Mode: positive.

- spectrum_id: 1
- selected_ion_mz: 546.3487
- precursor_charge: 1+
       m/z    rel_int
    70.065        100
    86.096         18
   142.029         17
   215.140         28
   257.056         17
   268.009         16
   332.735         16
Low-mass fragments fit 86.096 C5H12N+, 70.065 C4H8N+. Elutes at 5.8 min. CE 50.

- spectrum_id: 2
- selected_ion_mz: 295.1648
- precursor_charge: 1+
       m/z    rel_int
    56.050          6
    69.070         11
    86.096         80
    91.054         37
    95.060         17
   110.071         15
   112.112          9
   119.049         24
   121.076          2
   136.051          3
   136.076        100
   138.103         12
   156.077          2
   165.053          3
[M+H]+ of C15H22N2O4; a weak lead is H-Tyr-Ile-OH, CCC(C)C(NC(=O)C(N)Cc1ccc(O)cc1)C(=O)O or something close to it. Likely class: Carboxylic acids and derivatives. Estimated probability 0.62. Elutes at 5.8 min. CE 50.
Peak assignments: 56.050 C3H6N+; 69.070 C5H9+; 86.096 C5H12N+; 91.054 C7H7+; 95.060 C5H7N2+; 112.112 C7H14N+ (loss of C8H9NO4); 119.049 C8H7O+ (loss of C7H16N2O3); 136.076 C8H10NO+ (loss of C7H13NO3)
Candidates for C15H22N2O4 [M+H]+, with the chance of each: H-Tyr-Ile-OH, CCC(C)C(NC(=O)C(N)Cc1ccc(O)cc1)C(=O)O (25%); H-Tyr-Leu-OH, CC(C)CC(NC(=O)C(N)Cc1ccc(O)cc1)C(=O)O (7%); not listed (68%)

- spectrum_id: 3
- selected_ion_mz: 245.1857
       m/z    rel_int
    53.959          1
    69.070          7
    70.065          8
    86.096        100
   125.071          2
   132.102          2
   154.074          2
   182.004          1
[M+H]+ of C12H24N2O3; a weak lead is H-Leu-Ile-OH, CCC(C)C(NC(=O)C(N)CC(C)C)C(=O)O or something close to it. Estimated probability 0.58. Elutes at 5.8 min. CE 50.
Peak assignments: 69.070 C5H9+ (loss of C7H16N2O3); 70.065 C4H8N+ (loss of C8H17NO3); 86.096 C5H12N+ (loss of C7H13NO3)

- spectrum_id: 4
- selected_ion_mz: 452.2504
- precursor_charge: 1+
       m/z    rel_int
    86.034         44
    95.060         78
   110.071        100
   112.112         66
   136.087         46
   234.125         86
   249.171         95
Best ion formula, uncertain: C21H34N5O6+. A better scan would help confirm this. Estimated probability 0.77. Elutes at 5.8 min. CE 50.
Peak assignments: 95.060 C5H7N2+; 110.071 C5H8N3+; 112.112 C7H14N+; 136.087 C7H10N3+; 234.125 C14H18O3+•; 249.171 C13H21N4O+

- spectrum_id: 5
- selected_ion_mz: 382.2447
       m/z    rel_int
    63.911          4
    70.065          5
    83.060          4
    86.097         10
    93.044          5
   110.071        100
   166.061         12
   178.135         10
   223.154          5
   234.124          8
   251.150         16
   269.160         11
[M+H]+ of C18H31N5O4; a weak lead is CCC(C)C(N)C(=O)NC(Cc1cnc[nH]1)C(=O)NC(CC(C)C)C(=O)O or something close to it. Likely class: Polypeptides. Estimated probability 0.52. Elutes at 5.8 min. CE 50.
Peak assignments: 70.065 C4H8N+; 83.060 C4H7N2+; 86.097 C5H12N+; 93.044 C5H5N2+; 110.071 C5H8N3+; 166.061 C7H8N3O2+; 178.135 C12H18O+•; 223.154 C11H19N4O+ (loss of C7H13NO3); 234.124 C12H16N3O2+ (loss of C6H16N2O2); 251.150 C12H19N4O2+ (loss of C6H13NO2); 269.160 C12H21N4O3+ (loss of C6H11NO)
Candidates for C18H31N5O4 [M+H]+, with the chance of each: CC(C)CC(N)C(=O)NC(Cc1cnc[nH]1)C(=O)NC(CC(C)C)C(=O)O (15%); CCC(C)C(NC(=O)C(Cc1cnc[nH]1)NC(=O)C(N)CC(C)C)C(=O)O (9%); CCC(C)C(N)C(=O)NC(Cc1cnc[nH]1)C(=O)NC(CC(C)C)C(=O)O (5%); CCC(C)C(N)C(=O)NC(Cc1cnc[nH]1)C(=O)NC(C(=O)O)C(C)CC (4%); not listed (67%)

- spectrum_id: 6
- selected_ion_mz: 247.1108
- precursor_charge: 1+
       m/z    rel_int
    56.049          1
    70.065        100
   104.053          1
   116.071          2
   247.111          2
Likely Methionylproline, CSCCC(N)C(=O)N1CCCC1C(=O)O or a close isomer (C10H18N2O3S, [M+H]+). Estimated probability 0.72. Elutes at 5.8 min. CE 50.
Peak assignments: 70.065 C4H8N+ (loss of C6H11NO3S); 247.111 precursor
Candidates for C10H18N2O3S [M+H]+, with the chance of each: Methionylproline, CSCCC(N)C(=O)N1CCCC1C(=O)O (72%); Prolyl-Methionine, CSCCC(NC(=O)C1CCCN1)C(=O)O (4%); not listed (24%)

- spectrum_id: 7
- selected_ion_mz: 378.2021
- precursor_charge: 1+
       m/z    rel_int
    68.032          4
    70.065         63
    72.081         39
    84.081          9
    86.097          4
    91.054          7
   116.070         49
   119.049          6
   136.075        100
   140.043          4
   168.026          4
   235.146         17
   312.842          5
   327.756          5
[M+H]+ of C19H27N3O5; a weak lead is Tyr-Val-Pro, CC(C)C(NC(=O)C(N)Cc1ccc(O)cc1)C(=O)N1CCCC1C(=O)O or something close to it. Likely class: Carboxylic acids and derivatives. Estimated probability 0.52. Elutes at 5.8 min. CE 50.
Peak assignments: 70.065 C4H8N+; 72.081 C4H10N+; 84.081 C5H10N+; 86.097 C5H12N+; 91.054 C7H7+; 116.070 C5H10NO2+; 119.049 C8H7O+; 136.075 C8H10NO+
Candidates for C19H27N3O5 [M+H]+, with the chance of each: Val-Tyr-Pro, CC(C)C(N)C(=O)NC(Cc1ccc(O)cc1)C(=O)N1CCCC1C(=O)O (27%); Tyr-Val-Pro, CC(C)C(NC(=O)C(N)Cc1ccc(O)cc1)C(=O)N1CCCC1C(=O)O (20%); not listed (53%)

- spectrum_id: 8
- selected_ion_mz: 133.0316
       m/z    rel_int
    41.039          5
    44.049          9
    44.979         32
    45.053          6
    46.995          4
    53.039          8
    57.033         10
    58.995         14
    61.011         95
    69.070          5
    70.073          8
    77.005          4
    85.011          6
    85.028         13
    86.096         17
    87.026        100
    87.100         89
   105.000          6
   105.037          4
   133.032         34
Neutral losses: CH2O2 to 87.026. Low-mass fragments fit 85.028 C4H5O2+, 57.033 C3H5O+, 53.039 C4H5+. The spectrum may be mixed. Elutes at 5.8 min. CE 50.

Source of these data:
Acquired on: Thermo Orbitrap Exploris 240
Run type: pooled QC
Run details: material: Bacterial cells
Title: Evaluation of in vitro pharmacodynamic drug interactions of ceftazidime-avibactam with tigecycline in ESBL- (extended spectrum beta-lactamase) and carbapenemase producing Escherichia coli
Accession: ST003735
